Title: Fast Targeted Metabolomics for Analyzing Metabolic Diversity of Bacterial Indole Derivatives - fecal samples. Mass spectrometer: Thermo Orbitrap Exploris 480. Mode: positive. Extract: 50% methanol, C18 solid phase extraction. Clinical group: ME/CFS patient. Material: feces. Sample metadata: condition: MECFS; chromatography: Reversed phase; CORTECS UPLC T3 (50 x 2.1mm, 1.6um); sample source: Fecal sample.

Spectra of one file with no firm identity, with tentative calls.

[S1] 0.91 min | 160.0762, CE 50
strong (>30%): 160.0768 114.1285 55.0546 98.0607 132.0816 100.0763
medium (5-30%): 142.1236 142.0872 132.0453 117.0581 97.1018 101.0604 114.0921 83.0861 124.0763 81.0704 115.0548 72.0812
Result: Tentative composition C10H10NO+.

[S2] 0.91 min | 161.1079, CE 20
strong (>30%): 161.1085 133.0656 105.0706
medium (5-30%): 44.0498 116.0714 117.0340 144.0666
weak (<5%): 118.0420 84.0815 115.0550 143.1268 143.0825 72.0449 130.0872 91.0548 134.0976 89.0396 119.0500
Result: Tentative composition C10H13N2+.

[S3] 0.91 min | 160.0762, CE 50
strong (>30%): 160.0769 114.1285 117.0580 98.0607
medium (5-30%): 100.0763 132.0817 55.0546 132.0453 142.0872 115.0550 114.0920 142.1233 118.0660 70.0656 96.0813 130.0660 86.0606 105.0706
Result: Tentative composition C10H10NO+.
